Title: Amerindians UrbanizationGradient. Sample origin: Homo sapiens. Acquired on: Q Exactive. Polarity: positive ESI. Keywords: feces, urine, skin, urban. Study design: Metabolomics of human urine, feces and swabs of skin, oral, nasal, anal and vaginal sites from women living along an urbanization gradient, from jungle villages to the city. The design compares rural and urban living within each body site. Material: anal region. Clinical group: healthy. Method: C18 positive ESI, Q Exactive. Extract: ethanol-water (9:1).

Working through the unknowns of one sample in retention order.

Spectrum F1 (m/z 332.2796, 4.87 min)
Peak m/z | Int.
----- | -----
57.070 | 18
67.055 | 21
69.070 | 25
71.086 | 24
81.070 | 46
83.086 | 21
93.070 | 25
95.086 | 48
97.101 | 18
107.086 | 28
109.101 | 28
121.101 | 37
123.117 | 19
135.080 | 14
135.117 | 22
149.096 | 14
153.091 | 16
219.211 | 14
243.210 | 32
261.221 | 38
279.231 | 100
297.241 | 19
Fragment formulas: 279.231 C18H31O2+, 95.086 C7H11+, 81.070 C6H9+. C18H38NO4+; most likely C18H34O4 as [M+NH4]+. No structure assigned. Confidence 0.93.

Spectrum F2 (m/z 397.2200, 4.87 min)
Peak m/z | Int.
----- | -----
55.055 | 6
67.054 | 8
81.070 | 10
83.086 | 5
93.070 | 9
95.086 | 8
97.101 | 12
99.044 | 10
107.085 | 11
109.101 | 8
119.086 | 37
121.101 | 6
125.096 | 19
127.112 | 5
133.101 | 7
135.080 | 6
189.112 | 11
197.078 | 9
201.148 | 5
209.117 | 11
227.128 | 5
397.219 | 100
The ion is C21H33O7+. This scan alone may not settle the call. Confidence 0.90.

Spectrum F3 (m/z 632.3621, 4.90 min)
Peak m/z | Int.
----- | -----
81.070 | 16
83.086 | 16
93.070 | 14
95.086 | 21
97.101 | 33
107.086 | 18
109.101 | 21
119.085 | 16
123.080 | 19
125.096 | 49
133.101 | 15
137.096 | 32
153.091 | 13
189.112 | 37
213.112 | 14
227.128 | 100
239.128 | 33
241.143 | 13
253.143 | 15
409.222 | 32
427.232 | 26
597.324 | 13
Mass differences fit H2O + NH3 to 597.324. Small ions: 119.085 C9H11+, 109.101 C8H13+, 107.086 C8H11+, 97.101 C7H13+, 95.086 C7H11+, 93.070 C7H9+, 83.086 C6H11+, 81.070 C6H9+. Tentative formulas, best first: C31H54NO12+, score 0.16.

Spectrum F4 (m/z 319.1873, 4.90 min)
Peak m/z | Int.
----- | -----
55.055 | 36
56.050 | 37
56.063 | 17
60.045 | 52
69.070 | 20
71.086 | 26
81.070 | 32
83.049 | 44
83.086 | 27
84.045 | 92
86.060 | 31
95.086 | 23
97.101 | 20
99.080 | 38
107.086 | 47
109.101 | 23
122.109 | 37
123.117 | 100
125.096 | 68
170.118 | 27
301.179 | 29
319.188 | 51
C17H28NaO4+; most likely C17H28O4 as [M+Na]+. No structure assigned. This scan alone may not settle the call. Confidence 0.84.

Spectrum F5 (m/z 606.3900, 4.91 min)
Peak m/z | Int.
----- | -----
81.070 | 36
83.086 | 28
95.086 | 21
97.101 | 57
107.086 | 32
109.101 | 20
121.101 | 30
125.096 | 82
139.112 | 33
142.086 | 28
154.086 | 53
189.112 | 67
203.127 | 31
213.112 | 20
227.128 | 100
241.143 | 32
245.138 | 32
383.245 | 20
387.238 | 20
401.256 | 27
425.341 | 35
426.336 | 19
Small ions: 109.101 C8H13+, 107.086 C8H11+, 97.101 C7H13+, 95.086 C7H11+, 83.086 C6H11+, 81.070 C6H9+. Tentative formulas, best first: C34H57NO6P+, score 0.30.

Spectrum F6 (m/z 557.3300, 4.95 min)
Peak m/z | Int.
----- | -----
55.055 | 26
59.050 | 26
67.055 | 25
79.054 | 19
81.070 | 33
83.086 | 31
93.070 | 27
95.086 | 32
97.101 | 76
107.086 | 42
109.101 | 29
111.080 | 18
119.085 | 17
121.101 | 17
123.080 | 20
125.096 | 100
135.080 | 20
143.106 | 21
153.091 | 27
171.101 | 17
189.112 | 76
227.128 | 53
Small ions: 109.101 C8H13+, 107.086 C8H11+, 97.101 C7H13+, 95.086 C7H11+, 93.070 C7H9+, 83.086 C6H11+, 81.070 C6H9+, 59.050 C3H7O+. Tentative formulas, best first: C29H49O10+, score 0.64.

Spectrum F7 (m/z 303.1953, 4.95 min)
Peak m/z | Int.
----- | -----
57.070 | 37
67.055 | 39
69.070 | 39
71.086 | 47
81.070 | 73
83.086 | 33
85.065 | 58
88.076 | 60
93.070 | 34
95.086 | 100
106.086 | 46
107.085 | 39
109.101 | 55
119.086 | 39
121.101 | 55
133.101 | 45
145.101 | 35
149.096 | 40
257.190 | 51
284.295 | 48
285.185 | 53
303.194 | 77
Mass differences fit H2O to 285.185, CH2O2 to 257.190. Small ions: 149.096 C10H13O+, 119.086 C9H11+, 109.101 C8H13+, 95.086 C7H11+, 88.076 C4H10NO+, 81.070 C6H9+, 71.086 C5H11+, 69.070 C5H9+.

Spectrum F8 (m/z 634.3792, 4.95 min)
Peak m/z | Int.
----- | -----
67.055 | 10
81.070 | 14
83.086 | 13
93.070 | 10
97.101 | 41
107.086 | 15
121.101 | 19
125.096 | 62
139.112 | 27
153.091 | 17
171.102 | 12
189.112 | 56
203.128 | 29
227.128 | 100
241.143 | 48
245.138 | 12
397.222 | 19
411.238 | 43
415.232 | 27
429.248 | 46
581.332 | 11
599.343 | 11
Mass differences fit H2O + NH3 to 599.343. Fragments: 429.248 C22H37O8+, 411.238 C22H35O7+, 241.143 C13H21O4+, 227.128 C12H19O4+, 189.112 C9H17O4+, 97.101 C7H13+. Best ion formula, uncertain: C31H56NO12+.

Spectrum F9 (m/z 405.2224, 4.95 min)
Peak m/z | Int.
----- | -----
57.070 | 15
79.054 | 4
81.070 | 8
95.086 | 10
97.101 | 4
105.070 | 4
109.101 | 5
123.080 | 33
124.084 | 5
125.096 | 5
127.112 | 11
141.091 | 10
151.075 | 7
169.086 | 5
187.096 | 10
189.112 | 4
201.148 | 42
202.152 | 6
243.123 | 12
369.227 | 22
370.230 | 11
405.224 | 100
Best ion formula, uncertain: C21H34NaO6+. Another ion of the same compound would help confirm this. Confidence 0.56.

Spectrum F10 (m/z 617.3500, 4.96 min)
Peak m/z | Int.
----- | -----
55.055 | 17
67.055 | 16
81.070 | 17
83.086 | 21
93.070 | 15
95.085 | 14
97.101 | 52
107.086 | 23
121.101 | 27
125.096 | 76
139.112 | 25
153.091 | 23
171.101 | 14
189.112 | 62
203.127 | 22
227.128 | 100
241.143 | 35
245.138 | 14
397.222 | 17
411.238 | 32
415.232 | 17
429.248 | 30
Fragment formulas: 429.248 C22H37O8+, 411.238 C22H35O7+, 241.143 C13H21O4+, 227.128 C12H19O4+, 189.112 C9H17O4+, 97.101 C7H13+. Best ion formula, uncertain: C31H53O12+.

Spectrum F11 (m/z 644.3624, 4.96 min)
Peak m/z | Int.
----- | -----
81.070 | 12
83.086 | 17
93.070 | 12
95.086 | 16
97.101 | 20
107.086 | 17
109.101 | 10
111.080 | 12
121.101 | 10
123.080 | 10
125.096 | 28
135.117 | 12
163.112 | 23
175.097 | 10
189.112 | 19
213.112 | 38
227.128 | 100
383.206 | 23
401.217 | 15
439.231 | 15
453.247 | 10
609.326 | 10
Mass differences fit H2O + NH3 to 609.326. Small ions: 135.117 C10H15+, 109.101 C8H13+, 107.086 C8H11+, 97.101 C7H13+, 95.086 C7H11+, 93.070 C7H9+, 83.086 C6H11+, 81.070 C6H9+. Tentative formulas, best first: C32H54NO12+, score 0.21.

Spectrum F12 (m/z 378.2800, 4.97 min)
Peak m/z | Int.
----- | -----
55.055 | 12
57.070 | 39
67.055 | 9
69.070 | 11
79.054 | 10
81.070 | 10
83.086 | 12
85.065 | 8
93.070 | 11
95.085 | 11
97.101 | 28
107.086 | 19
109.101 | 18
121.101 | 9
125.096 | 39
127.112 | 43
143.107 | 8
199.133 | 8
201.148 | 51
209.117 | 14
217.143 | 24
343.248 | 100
Small ions: 109.101 C8H13+, 107.086 C8H11+, 97.101 C7H13+, 95.085 C7H11+, 93.070 C7H9+, 83.086 C6H11+, 57.070 C4H9+, 55.055 C4H7+.

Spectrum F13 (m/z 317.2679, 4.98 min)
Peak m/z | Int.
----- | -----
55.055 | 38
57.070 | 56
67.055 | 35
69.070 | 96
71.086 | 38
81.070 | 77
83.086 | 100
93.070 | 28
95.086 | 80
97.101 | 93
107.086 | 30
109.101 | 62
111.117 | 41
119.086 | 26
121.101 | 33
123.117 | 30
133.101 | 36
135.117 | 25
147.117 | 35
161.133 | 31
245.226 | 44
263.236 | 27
Mass differences fit 3 H2O to 263.236. Likely 9,10-Dihydroxystearic acid, CCCCCCCCC(O)C(O)CCCCCCCC(=O)O or a close isomer (C18H36O4, [M+H]+). Class: Fatty Acyls. Confidence 0.84.

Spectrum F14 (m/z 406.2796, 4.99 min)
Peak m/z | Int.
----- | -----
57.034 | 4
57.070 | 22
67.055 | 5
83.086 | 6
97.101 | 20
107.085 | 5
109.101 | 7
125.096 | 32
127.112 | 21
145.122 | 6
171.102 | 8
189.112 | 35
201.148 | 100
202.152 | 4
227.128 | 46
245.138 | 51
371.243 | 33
Mass differences fit H2O + NH3 to 371.243. Best ion formula, uncertain: C20H40NO7+.

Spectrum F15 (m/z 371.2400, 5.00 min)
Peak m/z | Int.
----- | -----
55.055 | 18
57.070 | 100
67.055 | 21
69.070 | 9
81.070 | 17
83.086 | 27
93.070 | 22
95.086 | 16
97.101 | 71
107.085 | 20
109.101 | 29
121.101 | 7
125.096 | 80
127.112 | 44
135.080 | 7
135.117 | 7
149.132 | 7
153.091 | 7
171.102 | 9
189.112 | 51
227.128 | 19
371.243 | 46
Fragments: 189.112 C9H17O4+, 97.101 C7H13+, 57.070 C4H9+. Best ion formula, uncertain: C20H35O6+. Confidence 0.88.

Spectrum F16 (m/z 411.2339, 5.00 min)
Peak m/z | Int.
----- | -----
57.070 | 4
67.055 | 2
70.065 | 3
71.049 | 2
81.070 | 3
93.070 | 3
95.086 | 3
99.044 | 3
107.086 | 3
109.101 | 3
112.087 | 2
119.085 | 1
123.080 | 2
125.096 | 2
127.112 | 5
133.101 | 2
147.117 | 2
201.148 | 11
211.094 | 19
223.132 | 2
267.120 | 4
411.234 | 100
Small ions: 109.101 C8H13+, 107.086 C8H11+, 95.086 C7H11+, 93.070 C7H9+, 81.070 C6H9+, 70.065 C4H8N+, 67.055 C5H7+, 57.070 C4H9+.

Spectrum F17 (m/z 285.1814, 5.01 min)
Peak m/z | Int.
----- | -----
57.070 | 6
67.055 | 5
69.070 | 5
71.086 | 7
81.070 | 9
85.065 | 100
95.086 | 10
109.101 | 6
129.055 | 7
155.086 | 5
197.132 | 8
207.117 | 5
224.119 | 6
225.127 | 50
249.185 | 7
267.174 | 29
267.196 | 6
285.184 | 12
Small ions: 109.101 C8H13+, 95.086 C7H11+, 81.070 C6H9+, 71.086 C5H11+, 67.055 C5H7+, 57.070 C4H9+.

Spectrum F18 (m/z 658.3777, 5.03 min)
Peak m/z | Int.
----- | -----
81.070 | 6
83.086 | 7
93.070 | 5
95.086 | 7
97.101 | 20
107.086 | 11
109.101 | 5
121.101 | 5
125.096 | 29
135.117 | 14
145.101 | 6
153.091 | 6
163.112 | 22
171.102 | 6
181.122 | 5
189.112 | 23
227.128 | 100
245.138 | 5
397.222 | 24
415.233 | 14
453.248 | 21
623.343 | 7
Best ion formula, uncertain: C33H56NO12+. Another ion of the same compound would help confirm this. Confidence 0.81.

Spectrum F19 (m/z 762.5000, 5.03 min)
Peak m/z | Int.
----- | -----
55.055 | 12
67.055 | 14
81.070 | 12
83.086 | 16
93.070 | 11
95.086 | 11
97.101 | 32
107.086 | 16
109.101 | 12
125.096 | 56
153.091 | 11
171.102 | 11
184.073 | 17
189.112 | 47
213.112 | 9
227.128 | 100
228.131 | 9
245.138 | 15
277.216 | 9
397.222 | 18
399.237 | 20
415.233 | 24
Assigned ions: 227.128 C12H19O4+, 189.112 C9H17O4+, 97.101 C7H13+. C39H72NO13+; most likely C39H68O13 as [M+NH4]+. No structure assigned. Confidence 0.72.

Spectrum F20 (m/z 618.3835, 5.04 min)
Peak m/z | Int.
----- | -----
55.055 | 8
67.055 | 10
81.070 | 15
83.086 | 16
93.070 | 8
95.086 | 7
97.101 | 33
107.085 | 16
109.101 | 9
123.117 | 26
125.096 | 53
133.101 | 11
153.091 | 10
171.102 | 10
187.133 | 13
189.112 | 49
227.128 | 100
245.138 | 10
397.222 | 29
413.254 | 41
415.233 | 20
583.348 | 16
Mass differences fit H2O + NH3 to 583.348. Main product ions: 227.128 C12H19O4+, 189.112 C9H17O4+. Best ion formula, uncertain: C31H56NO11+.

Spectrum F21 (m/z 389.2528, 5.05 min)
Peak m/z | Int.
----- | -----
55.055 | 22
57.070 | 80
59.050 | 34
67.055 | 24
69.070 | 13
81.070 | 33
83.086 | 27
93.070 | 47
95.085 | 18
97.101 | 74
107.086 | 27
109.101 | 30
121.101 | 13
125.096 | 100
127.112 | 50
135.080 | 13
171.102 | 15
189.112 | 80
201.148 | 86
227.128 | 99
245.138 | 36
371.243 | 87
Mass differences fit H2O to 371.243. Peaks explained: 371.243 C20H35O6+, 227.128 C12H19O4+, 201.148 C11H21O3+, 57.070 C4H9+. Best ion formula, uncertain: C20H37O7+.

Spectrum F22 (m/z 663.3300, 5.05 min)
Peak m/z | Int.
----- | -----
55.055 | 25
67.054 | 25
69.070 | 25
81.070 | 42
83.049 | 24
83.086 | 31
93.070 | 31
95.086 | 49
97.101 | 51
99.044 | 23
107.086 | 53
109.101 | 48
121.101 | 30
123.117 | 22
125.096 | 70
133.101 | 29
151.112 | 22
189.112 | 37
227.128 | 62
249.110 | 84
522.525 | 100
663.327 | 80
Small ions: 109.101 C8H13+, 107.086 C8H11+, 97.101 C7H13+, 95.086 C7H11+, 93.070 C7H9+, 83.086 C6H11+, 81.070 C6H9+, 69.070 C5H9+.
